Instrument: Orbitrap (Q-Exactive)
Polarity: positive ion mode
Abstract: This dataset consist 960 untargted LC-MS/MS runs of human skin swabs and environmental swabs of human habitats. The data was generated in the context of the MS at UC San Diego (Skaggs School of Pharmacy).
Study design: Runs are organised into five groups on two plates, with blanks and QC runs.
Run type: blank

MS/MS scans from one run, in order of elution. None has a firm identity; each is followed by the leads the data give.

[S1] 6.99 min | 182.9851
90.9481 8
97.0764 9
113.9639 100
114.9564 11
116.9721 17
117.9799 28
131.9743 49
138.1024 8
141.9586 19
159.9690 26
Reads as inorganic or metal-containing ion.

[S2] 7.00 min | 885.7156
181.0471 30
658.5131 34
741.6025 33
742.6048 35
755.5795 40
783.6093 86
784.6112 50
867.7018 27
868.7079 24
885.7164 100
Best ion formula, uncertain: C53H98NaO8+. Another ion of the same compound would help confirm this.

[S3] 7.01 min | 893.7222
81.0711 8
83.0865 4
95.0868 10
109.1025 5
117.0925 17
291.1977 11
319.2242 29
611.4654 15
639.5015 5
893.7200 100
Fragments with one fitting formula: 83.0865 C6H11+. No formula scored well. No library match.

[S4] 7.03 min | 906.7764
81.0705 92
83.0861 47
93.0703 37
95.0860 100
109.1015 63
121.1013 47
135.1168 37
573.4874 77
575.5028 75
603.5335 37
Best ion formula, uncertain: C55H104NO8+.
Peaks: 81.0705: C6H9+; 83.0861: C6H11+; 93.0703: C7H9+; 95.0860: C7H11+; 109.1015: C8H13+; 121.1013: C9H13+; 135.1168: C10H15+; 573.4874: C37H65O4+; 575.5028: C37H67O4+

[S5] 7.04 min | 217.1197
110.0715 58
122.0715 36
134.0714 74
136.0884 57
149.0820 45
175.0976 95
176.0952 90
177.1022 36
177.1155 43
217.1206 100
Best ion formula, uncertain: C10H13N6+. A better scan would help confirm this.
Peaks: 110.0715: C5H8N3+; 122.0715: C6H8N3+ loss of C4H5N3; 134.0714: C7H8N3+ loss of C3H5N3; 136.0884: C7H10N3+ loss of C3H3N3; 149.0820: C7H9N4+ loss of C3H4N2; 175.0976: C9H11N4+ loss of CH2N2; 177.1022: C8H11N5+•; 217.1206: C10H13N6+ (precursor)

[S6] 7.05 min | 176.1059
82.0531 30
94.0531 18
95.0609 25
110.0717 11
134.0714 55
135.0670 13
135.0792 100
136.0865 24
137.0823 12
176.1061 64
Fragments with one fitting formula: 135.0670 C6H7N4+, 134.0714 C7H8N3+, 110.0717 C5H8N3+. No formula scored well. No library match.

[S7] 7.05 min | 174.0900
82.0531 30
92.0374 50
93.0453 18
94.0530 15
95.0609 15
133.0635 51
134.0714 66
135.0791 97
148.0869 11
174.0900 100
Fragments with one fitting formula: 134.0714 C7H8N3+, 95.0609 C5H7N2+. No formula scored well. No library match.

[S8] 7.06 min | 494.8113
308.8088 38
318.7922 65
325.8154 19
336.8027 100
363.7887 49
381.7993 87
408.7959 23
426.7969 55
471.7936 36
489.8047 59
Reads as inorganic or metal-containing ion.

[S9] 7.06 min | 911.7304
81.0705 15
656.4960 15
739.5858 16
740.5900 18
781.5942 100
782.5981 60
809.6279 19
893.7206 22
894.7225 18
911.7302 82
Best ion formula, uncertain: C55H100NaO8+.
Peaks: 81.0705: C6H9+; 739.5858: C45H80NaO6+; 781.5942: C47H82NaO7+; 809.6279: C49H86NaO7+; 893.7206: C55H98NaO7+ loss of H2O; 911.7302: C55H100NaO8+ (precursor)

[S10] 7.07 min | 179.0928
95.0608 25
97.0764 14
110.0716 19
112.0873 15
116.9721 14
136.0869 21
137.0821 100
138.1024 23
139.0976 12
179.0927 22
Likely formula C8H10N4O ([M+H]+, ion C8H11N4O+).
Peaks: 95.0608: C5H7N2+ loss of C3H4N2O; 97.0764: C5H9N2+ loss of C3H2N2O; 110.0716: C5H8N3+ loss of C3H3NO; 112.0873: C5H10N3+ loss of C3HNO; 136.0869: C7H10N3+ loss of HNCO; 137.0821: C6H9N4+ loss of C2H2O; 179.0927: C8H11N4O+ (precursor)

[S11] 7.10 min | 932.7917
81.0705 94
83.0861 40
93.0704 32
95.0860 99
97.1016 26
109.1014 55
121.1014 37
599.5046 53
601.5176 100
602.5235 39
Best ion formula, uncertain: C57H106NO8+.
Peaks: 81.0705: C6H9+; 83.0861: C6H11+; 93.0704: C7H9+; 95.0860: C7H11+; 97.1016: C7H13+; 109.1014: C8H13+; 121.1014: C9H13+; 599.5046: C39H67O4+

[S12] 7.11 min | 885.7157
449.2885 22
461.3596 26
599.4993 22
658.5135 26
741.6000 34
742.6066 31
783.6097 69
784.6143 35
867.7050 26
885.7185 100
Best ion formula, uncertain: C53H98NaO8+. Another ion of the same compound would help confirm this.
Peaks: 449.2885: C24H42NaO6+; 461.3596: C27H50NaO4+; 658.5135: C39H71NaO6+•; 741.6000: C45H82NaO6+; 867.7050: C53H96NaO7+ loss of H2O; 885.7185: C53H98NaO8+ (precursor)

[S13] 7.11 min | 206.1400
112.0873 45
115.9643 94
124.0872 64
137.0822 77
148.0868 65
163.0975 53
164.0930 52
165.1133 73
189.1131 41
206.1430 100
Losses from the precursor: NH3 to 189.1131, C3H6 to 164.0930. Fragments with one fitting formula: 148.0868 C8H10N3+, 124.0872 C6H10N3+, 112.0873 C5H10N3+. No formula scored well. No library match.

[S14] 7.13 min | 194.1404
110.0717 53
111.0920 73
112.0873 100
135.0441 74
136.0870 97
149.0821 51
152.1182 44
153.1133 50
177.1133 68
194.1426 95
Losses from the precursor: C2H7N to 149.0821. Fragments with one fitting formula: 153.1133 C7H13N4+, 152.1182 C8H14N3+, 136.0870 C7H10N3+, 112.0873 C5H10N3+, 111.0920 C6H11N2+, 110.0717 C5H8N3+. Commonly read as 110.0717 (histidine immonium), though other structures fit. No formula scored well. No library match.

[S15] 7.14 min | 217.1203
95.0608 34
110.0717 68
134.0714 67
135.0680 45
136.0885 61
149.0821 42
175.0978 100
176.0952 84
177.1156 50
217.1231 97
Fragments with one fitting formula: 134.0714 C7H8N3+, 110.0717 C5H8N3+, 95.0608 C5H7N2+. Commonly read as 110.0717 (histidine immonium), though other structures fit. No formula scored well. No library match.

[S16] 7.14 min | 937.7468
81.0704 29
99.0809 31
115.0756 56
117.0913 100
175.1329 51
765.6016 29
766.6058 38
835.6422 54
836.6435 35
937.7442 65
Fragments with one fitting formula: 115.0756 C6H11O2+, 99.0809 C6H11O+, 81.0704 C6H9+. No formula scored well. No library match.

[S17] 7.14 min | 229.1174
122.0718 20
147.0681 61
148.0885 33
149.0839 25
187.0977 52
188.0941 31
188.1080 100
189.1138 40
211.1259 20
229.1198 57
Fragments with one fitting formula: 122.0718 C6H8N3+. No formula scored well. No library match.

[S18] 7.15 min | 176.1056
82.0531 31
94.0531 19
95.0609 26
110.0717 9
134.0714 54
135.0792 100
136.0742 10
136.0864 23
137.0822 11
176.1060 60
Fragments with one fitting formula: 134.0714 C7H8N3+, 110.0717 C5H8N3+. No formula scored well. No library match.

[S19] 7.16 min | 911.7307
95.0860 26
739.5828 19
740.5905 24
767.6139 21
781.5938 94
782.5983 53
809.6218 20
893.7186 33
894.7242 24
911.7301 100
Best ion formula, uncertain: C55H100NaO8+. Another ion of the same compound would help confirm this.

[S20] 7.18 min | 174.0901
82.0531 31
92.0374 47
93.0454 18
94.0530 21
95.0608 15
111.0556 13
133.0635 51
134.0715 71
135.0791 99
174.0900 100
Fragments with one fitting formula: 134.0715 C7H8N3+. No formula scored well. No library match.

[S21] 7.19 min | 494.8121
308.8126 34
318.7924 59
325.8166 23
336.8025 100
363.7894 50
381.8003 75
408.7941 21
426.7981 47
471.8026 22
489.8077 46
Reads as inorganic or metal-containing ion.

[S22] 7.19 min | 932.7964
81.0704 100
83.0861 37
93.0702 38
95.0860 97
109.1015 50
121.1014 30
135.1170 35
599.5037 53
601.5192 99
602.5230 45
Best ion formula, uncertain: C57H106NO8+.
Peaks: 81.0704: C6H9+; 83.0861: C6H11+; 93.0702: C7H9+; 95.0860: C7H11+; 109.1015: C8H13+; 121.1014: C9H13+; 135.1170: C10H15+; 599.5037: C39H67O4+; 601.5192: C39H69O4+

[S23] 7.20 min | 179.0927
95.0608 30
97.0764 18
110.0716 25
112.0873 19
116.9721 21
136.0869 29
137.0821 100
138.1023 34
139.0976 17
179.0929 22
Likely formula C8H10N4O ([M+H]+, ion C8H11N4O+).
Peaks: 95.0608: C5H7N2+ loss of C3H4N2O; 97.0764: C5H9N2+ loss of C3H2N2O; 110.0716: C5H8N3+ loss of C3H3NO; 112.0873: C5H10N3+ loss of C3HNO; 136.0869: C7H10N3+ loss of HNCO; 137.0821: C6H9N4+ loss of C2H2O; 179.0929: C8H11N4O+ (precursor)

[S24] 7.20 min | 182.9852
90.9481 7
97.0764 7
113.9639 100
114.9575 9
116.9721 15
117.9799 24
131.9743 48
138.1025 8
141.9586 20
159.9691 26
Reads as inorganic or metal-containing ion.

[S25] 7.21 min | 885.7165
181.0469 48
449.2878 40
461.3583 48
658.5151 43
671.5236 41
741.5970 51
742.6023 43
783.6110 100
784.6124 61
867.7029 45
Best ion formula, uncertain: C53H98NaO8+. Another ion of the same compound would help confirm this.

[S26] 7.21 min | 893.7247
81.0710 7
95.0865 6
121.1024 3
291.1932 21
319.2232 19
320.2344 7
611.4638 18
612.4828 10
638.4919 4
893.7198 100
Fragments with one fitting formula: 121.1024 C9H13+, 95.0865 C7H11+, 81.0710 C6H9+. No formula scored well. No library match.

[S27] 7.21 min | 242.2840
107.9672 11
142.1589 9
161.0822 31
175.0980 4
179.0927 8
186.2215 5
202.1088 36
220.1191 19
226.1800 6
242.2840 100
Best ion formula, uncertain: C16H36N+.

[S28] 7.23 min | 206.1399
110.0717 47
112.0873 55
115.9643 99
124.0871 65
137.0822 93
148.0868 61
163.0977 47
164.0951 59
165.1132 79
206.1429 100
Fragments with one fitting formula: 148.0868 C8H10N3+, 124.0871 C6H10N3+, 112.0873 C5H10N3+, 110.0717 C5H8N3+. Commonly read as 110.0717 (histidine immonium), though other structures fit. No formula scored well. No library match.

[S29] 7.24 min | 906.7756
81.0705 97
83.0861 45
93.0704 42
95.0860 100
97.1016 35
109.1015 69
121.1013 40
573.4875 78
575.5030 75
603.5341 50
Best ion formula, uncertain: C55H104NO8+.
Peaks: 81.0705: C6H9+; 83.0861: C6H11+; 93.0704: C7H9+; 95.0860: C7H11+; 97.1016: C7H13+; 109.1015: C8H13+; 121.1013: C9H13+; 573.4875: C37H65O4+; 575.5030: C37H67O4+; 603.5341: C39H71O4+

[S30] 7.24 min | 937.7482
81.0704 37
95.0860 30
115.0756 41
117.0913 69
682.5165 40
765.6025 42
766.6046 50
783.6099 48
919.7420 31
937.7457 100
Best ion formula, uncertain: C57H102NaO8+.
Peaks: 81.0704: C6H9+; 95.0860: C7H11+; 115.0756: C6H11O2+; 117.0913: C6H13O2+; 682.5165: C41H71NaO6+•; 765.6025: C47H82NaO6+; 783.6099: C47H84NaO7+; 919.7420: C57H100NaO7+ loss of H2O; 937.7457: C57H102NaO8+ (precursor)
